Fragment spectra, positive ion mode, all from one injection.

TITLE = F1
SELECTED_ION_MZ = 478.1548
109.0305 / 0.190
120.0788 / 0.198
127.0410 / 0.229
136.0405 / 0.546 <C7H6NO2+>
137.0438 / 0.133
145.0497 / 0.220 <C6H9O4+>
146.0518 / 0.152
154.0509 / 1.000 <C7H8NO3+>
155.0559 / 0.192
163.0598 / 0.126 <C6H11O5+>
166.0528 / 0.192
178.0493 / 0.544 <C9H8NO3+>
196.0609 / 0.482 <C9H10NO4+>
202.0517 / 0.157 <C11H8NO3+>
220.0586 / 0.188 <C11H10NO4+>
221.0574 / 0.151 <C15H9O2+>
221.1086 / 0.143
262.0708 / 0.143 <C13H12NO5+>
265.0750 / 0.131
280.0838 / 0.154 <C13H14NO6+ (loss of C6H14O7)>
298.0923 / 0.384 <C13H16NO7+ (loss of C6H12O6)>
346.0242 / 0.141
Tentative composition C19H28NO13+. Estimated probability 0.83. Retention 38 s.

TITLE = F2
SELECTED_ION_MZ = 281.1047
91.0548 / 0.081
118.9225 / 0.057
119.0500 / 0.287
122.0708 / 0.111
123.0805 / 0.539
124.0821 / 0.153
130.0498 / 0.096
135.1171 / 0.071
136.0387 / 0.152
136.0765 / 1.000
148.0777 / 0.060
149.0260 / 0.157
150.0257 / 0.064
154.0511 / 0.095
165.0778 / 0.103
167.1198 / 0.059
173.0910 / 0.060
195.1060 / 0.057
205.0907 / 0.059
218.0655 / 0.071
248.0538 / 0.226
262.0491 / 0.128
Precursor loses C6H10O5 to 119.0500. Fragments with one fitting formula: 167.1198 C9H15N2O+. No confident formula. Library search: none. Retention 42 s.

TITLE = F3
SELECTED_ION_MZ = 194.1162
101.0374 / 0.113 <C8H5+ (loss of C3H11NO2)>
107.0521 / 0.272
111.9359 / 0.126
113.9384 / 0.129
117.9622 / 0.112
118.0629 / 0.115
122.0625 / 0.134
123.0409 / 0.110
124.0426 / 0.108
124.0712 / 0.106
128.0493 / 1.000 <C9H6N+ (loss of C2H10O2)>
129.0556 / 0.190
132.0457 / 0.269 <C8H6NO+ (loss of C3H10O)>
135.0425 / 0.630 <C8H7O2+ (loss of C3H9N)>
136.0473 / 0.209
136.9449 / 0.143
144.9870 / 0.113
146.0604 / 0.904 <C9H8NO+ (loss of C2H8O)>
150.0665 / 0.117
151.0912 / 0.110
160.9138 / 0.113
178.9232 / 0.124
Tentative composition C11H16NO2+. Estimated probability 0.57. Retention 185 s.

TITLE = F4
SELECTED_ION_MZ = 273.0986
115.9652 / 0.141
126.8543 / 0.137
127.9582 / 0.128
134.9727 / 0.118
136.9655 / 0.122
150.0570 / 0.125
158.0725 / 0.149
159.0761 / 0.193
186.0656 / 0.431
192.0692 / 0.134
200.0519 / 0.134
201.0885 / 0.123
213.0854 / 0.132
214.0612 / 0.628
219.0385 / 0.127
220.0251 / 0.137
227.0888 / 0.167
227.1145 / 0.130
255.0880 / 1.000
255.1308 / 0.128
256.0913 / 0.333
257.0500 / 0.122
Ion formula C13H13N4O3+; adduct and structure open. A better scan would help confirm this. Retention 193 s.

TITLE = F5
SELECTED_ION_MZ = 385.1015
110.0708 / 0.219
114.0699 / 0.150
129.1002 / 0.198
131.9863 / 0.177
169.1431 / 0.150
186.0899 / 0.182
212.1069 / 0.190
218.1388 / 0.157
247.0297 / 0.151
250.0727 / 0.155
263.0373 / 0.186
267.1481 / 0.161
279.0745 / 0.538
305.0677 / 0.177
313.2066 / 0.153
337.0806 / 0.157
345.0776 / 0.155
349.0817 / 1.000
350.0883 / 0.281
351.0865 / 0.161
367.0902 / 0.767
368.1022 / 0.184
Precursor loses H2O to 367.0902, 2 H2O to 349.0817. Candidate ion formulas, none certain: C12H22N2O10P+, score 0.22. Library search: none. Retention 224 s.

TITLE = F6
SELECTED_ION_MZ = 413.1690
100.0349 / 0.100
191.7755 / 0.096
204.1069 / 0.116
217.0920 / 0.107
237.0663 / 0.098 <C14H9N2O2+ (loss of C8H16O4)>
240.0720 / 0.102
268.1128 / 0.146 <C20H14N+ (loss of C2H11NO6)>
283.0758 / 0.131 <C20H11O2+ (loss of C2H14N2O4)>
286.1220 / 0.127 <C20H16NO+ (loss of C2H9NO5)>
296.8921 / 0.100
299.0924 / 0.121 <C17H15O5+ (loss of C5H10N2O)>
317.1071 / 0.117
323.2210 / 0.127
334.1622 / 0.138
370.2838 / 0.098
377.1456 / 0.746 <C22H21N2O4+ (loss of 2 H2O)>
378.1495 / 0.223
382.1052 / 0.111
395.1582 / 1.000 <C22H23N2O5+ (loss of H2O)>
396.1645 / 0.267
397.1659 / 0.107
413.1654 / 0.256
C22H25N2O6+; most likely C22H24N2O6 as [M+H]+. No structure assigned. A better scan would help confirm this. Estimated probability 0.85. Retention 347 s.

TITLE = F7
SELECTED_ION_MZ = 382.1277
114.0468 / 0.118
117.0326 / 0.160 <C8H5O+>
131.0493 / 0.298 <C9H7O+>
133.0674 / 0.118
145.0292 / 0.604 <C9H5O2+>
160.0372 / 1.000
161.0467 / 0.120
177.0556 / 0.545 <C10H9O3+>
178.0497 / 0.907 <C9H8NO3+>
186.0524 / 0.134
202.0475 / 0.117
214.0501 / 0.434 <C12H8NO3+ (loss of C9H12O3)>
232.0610 / 0.216 <C12H10NO4+ (loss of C9H10O2)>
240.0661 / 0.199 <C14H10NO3+ (loss of C7H10O3)>
293.1063 / 0.120
304.1034 / 0.149
305.1028 / 0.136 <C16H17O6+ (loss of C5H3N)>
313.2126 / 0.136
331.2095 / 0.158
336.1227 / 0.136 <C20H18NO4+ (loss of CH2O2)>
364.1164 / 0.446 <C21H18NO5+ (loss of H2O)>
365.1252 / 0.139
Tentative composition C21H20NO6+. Estimated probability 0.80. Retention 401 s.

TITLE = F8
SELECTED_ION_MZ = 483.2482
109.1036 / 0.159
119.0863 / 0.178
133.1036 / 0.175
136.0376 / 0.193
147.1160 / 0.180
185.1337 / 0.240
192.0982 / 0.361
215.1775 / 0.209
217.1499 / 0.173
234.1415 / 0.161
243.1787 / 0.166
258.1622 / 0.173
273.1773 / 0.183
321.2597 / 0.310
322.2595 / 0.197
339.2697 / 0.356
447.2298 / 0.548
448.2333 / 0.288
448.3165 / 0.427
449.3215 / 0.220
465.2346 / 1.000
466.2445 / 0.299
Precursor loses H2O to 465.2346, 2 H2O to 447.2298. No confident formula. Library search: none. Retention 508 s.

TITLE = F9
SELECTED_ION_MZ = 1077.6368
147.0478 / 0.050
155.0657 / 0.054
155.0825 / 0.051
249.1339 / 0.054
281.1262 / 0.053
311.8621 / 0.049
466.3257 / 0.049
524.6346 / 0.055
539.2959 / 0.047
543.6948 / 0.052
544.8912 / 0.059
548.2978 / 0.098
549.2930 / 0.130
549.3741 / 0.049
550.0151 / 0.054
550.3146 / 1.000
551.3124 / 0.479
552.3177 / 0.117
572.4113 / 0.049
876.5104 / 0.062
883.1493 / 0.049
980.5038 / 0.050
Tentative composition C62H90N2NaO12+. A better scan would help confirm this. Some main peaks are unassigned, so the spectrum may be mixed. Retention 531 s.

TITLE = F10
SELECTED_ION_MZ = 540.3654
119.0740 / 0.108
124.1176 / 0.103
146.9995 / 0.106
147.1224 / 0.111
147.9409 / 0.122
148.0391 / 0.547 <C8H6NO2+>
151.0029 / 0.119
166.0504 / 1.000 <C8H8NO3+>
187.1455 / 0.106
203.0150 / 0.114
229.1936 / 0.113 <C17H25+>
247.1829 / 0.133
290.1628 / 0.116
320.6566 / 0.105
323.2352 / 0.105 <C23H31O+>
384.0881 / 0.124
423.2058 / 0.113
445.6805 / 0.111
469.2940 / 0.116 <C29H41O5+ (loss of C4H9N)>
478.2956 / 0.113 <C30H40NO4+ (loss of C3H10O)>
484.2348 / 0.114
537.3203 / 0.179
Likely Phe-DCA, CC(CCC(=O)NC(Cc1ccccc1)C(=O)O)C1CCC2C3CCC4CC(O)CCC4(C)C3CC(O)C12C or a close isomer (C33H49NO5, [M+H]+). A better scan would help confirm this. Estimated probability 0.70. Retention 537 s.
Structure candidates for C33H49NO5 [M+H]+, most likely first: Phe-DCA, CC(CCC(=O)NC(Cc1ccccc1)C(=O)O)C1CCC2C3CCC4CC(O)CCC4(C)C3CC(O)C12C, p=0.14; CC(CCC(=O)NC(Cc1ccccc1)C(=O)O)C1CCC2C3C(O)CC4CCCCC4(C)C3CC(O)C12C (in silico), p=0.06; Phenylalanine conjugated chenodeoxycholic acid, CC(CCC(=O)NC(Cc1ccccc1)C(=O)O)C1CCC2C3C(O)CC4CC(O)CCC4(C)C3CCC12C, p=0.04; something else, p=0.76

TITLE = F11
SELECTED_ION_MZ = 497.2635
117.0721 / 0.105
140.0701 / 0.129 <C7H10NO2+>
155.0105 / 0.128 <C5H3N2O4+>
184.0743 / 0.132 <C12H10NO+>
184.0984 / 0.100 <C9H14NO3+>
194.1417 / 0.095
203.1791 / 0.092 <C15H23+>
231.1689 / 0.088 <C11H23N2O3+>
232.0614 / 0.092 <C12H10NO4+>
248.0837 / 0.100
302.9644 / 0.092
321.1479 / 0.095
328.0814 / 0.113 <C17H14NO6+ (loss of C11H23N)>
384.1855 / 0.089
437.1891 / 0.099
461.2423 / 0.886 <C28H33N2O4+ (loss of 2 H2O)>
462.2462 / 0.393
479.2514 / 1.000 <C28H35N2O5+ (loss of H2O)>
480.2571 / 0.442
480.3453 / 0.105
481.2510 / 0.113
497.2646 / 0.226 <precursor>
Tentative composition C28H37N2O6+. Estimated probability 0.57. Retention 538 s.

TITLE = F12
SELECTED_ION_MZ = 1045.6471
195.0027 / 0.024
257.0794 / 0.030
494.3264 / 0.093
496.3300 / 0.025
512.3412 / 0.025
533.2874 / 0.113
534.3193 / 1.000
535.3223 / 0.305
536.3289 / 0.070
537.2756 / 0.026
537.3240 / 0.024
Tentative composition C62H90N2NaO10+. This ion alone may not settle the call. Some main peaks are unassigned, so the spectrum may be mixed. Retention 614 s.

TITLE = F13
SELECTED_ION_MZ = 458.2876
103.9331 / 0.042
137.0989 / 0.068
138.1035 / 0.044
149.1257 / 0.065
158.0816 / 0.042 <C7H12NO3+>
165.0918 / 1.000 <C10H13O2+>
166.0927 / 0.154
166.1424 / 0.046
172.9360 / 0.042
205.1186 / 0.047 <C11H18NaO2+>
207.0973 / 0.044 <C10H16NaO3+>
231.1844 / 0.042
256.0938 / 0.047 <C13H15NNaO3+>
271.0698 / 0.044
279.0373 / 0.044
299.1607 / 0.047 <C17H24NaO3+ (loss of C8H17NO2)>
312.0554 / 0.043
333.1491 / 0.054
357.2342 / 0.105
402.1340 / 0.044
440.2756 / 0.063 <C25H39NNaO4+ (loss of H2O)>
458.2884 / 0.480 <precursor>
C25H41NNaO5+; most likely C25H41NO5 as [M+Na]+. No structure assigned. Likely class: Benzene and substituted derivatives. This ion alone may not settle the call. Estimated probability 0.81. Retention 627 s.

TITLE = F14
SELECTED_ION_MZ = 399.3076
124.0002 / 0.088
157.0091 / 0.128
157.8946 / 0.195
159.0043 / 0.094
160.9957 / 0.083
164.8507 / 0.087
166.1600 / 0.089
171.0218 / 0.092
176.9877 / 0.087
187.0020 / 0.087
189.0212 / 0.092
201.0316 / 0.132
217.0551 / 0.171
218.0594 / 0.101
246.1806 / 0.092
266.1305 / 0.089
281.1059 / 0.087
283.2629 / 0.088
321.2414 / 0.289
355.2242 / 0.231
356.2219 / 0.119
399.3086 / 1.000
Fragments with one fitting formula: 166.1600 C11H20N+. No confident formula. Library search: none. Retention 659 s.

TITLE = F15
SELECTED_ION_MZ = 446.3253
108.0455 / 0.159
136.0389 / 0.164
136.0876 / 0.097
154.0514 / 0.128 <C7H8NO3+>
164.0820 / 0.176
165.0905 / 1.000 <C10H13O2+>
166.0934 / 0.139
179.1039 / 0.096
181.0510 / 0.087 <C9H9O4+>
189.0921 / 0.112 <C12H13O2+>
190.0928 / 0.111
191.1060 / 0.112 <C12H15O2+>
203.1040 / 0.097
205.1222 / 0.224 <C13H17O2+>
206.1253 / 0.137
218.0799 / 0.095 <C12H12NO3+>
236.0954 / 0.098
264.1205 / 0.089 <C14H18NO4+ (loss of C13H26)>
289.2173 / 0.099 <C19H29O2+ (loss of C8H15NO2)>
362.2294 / 0.121 <C21H32NO4+ (loss of C6H12)>
384.6921 / 0.117
428.3675 / 0.255
Tentative composition C27H44NO4+. Estimated probability 0.73. Retention 789 s.

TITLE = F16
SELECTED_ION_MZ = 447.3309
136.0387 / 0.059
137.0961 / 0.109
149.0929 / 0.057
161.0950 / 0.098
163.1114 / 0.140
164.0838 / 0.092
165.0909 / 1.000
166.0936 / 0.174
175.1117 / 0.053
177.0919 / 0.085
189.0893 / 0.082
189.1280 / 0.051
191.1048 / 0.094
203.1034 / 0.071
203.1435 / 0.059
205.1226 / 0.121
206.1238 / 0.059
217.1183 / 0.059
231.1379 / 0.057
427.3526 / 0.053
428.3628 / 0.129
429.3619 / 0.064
Tentative composition C27H44NO4+. The selected precursor is its M+1 isotope peak. Estimated probability 0.70. Retention 791 s.

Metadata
Organism: Homo sapiens
Mass spectrometer: maXis
Study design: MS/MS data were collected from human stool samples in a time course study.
Material: stool
Method: maXis instrument, MS/MS
Data set: Human Stool Study from Human Stool
Repository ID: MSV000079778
